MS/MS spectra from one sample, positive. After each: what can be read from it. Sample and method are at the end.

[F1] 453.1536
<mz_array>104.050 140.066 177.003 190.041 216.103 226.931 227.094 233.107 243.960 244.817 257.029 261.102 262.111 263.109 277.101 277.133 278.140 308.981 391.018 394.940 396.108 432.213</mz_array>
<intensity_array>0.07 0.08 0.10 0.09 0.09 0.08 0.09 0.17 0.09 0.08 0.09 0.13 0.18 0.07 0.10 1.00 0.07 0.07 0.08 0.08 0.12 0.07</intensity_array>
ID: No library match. Formula candidates: C20H25N2O10+ (score 0.09, explains 80%). RT 43 s.

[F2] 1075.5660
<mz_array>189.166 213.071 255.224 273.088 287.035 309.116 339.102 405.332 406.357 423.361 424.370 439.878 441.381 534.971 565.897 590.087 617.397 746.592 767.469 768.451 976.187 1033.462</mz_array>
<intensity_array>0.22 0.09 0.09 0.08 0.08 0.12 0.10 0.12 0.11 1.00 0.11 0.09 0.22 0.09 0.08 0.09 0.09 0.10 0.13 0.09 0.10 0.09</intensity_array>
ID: Likely CC1OC(OC2CC(C)(C)CC3C4=CCC5C6(C)CCC(OC7OC(C(=O)O)C(O)C(O)C7OC7OC(CO)C(O)C(O)C7OC7OCC(O)C(O)C7O)C(C)(CO)C6CCC5(C)C4(C)CCC23C)C(O)C(O)C1O or a close isomer (C53H86O22, [M+H]+). A better scan would help confirm this. (p = 0.77). RT 233 s.
Annotated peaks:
  189.166 C14H21+
  213.071 C17H9+
  309.116 C19H17O4+
  339.102 C23H15O3+
  423.361 C30H47O+
  441.381 C30H49O2+
  617.397 C32H57O11+
Possible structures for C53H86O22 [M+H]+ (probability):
  CC1OC(OC2C(OC3C(OC4CCC5(C)C(CCC6(C)C5CC=C5C7CC(C)(C)CC(O)C7(C)CCC56C)C4(C)CO)OC(C(=O)O)C(O)C3O)OC(CO)C(O)C2OC2OCC(O)C(O)C2O)C(O)C(O)C1O: 0.18
  CC1OC(OC2CC(C)(C)CC3C4=CCC5C6(C)CCC(OC7OC(C(=O)O)C(O)C(O)C7OC7OC(CO)C(O)C(O)C7OC7OCC(O)C(O)C7O)C(C)(CO)C6CCC5(C)C4(C)CCC23C)C(O)C(O)C1O: 0.17
  soysaponin A2, CC1OC(OC2C(OC3CC(C)(C)CC4C5=CCC6C7(C)CCC(OC8OC(C(=O)O)C(O)C(O)C8OC8OC(CO)C(O)C(O)C8O)C(C)(CO)C7CCC6(C)C5(C)CCC34C)OCC(O)C2O)C(O)C(O)C1O: 0.07
  CC1OC(OC2C(OC3C(OC4CCC5(C)C(CCC6(C)C5CC=C5C7CC(C)(C)CC(OC8OCC(O)C(O)C8O)C7(C)CCC56C)C4(C)CO)OC(C(=O)O)C(O)C3O)OC(CO)C(O)C2O)C(O)C(O)C1O: 0.05
  CC1OC(OC2C(OC3C(OC4CCC5(C)C(CCC6(C)C5CC=C5C7CC(C)(COC8OC(CO)C(O)C(O)C8O)CC(O)C7(C)CCC56C)C4(C)C)OC(C(=O)O)C(O)C3O)OCC(O)C2O)C(O)C(O)C1O: 0.03
  other: 0.50

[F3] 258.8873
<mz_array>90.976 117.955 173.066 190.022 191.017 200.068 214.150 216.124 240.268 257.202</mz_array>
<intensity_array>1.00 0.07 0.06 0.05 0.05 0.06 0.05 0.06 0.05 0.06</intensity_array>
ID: Probably not a sample metabolite as such: salt cluster ion, CH5O4Cl2Na3K+. A better scan would help confirm this. (p = 0.91). RT 555 s.

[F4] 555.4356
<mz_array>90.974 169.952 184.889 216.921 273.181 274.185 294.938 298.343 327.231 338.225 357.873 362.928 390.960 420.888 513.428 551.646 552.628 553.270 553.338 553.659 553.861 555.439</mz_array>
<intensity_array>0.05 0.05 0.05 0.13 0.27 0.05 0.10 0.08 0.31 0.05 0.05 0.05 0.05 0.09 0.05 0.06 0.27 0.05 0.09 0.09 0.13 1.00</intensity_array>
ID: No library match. Formula: undetermined. Precursor loses C2H2O to 513.428. RT 597 s.

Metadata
Source: Homo sapiens
MS platform: impact
Preparation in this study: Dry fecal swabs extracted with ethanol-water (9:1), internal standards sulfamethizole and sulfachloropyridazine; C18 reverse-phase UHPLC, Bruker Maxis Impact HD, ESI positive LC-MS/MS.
Time: day 12
Method: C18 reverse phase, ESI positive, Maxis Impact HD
Clinical group: healthy
Extract: ethanol-water (9:1)
Material: feces
Title: Malawi Legume Study
Keywords: Stool, metabolomics
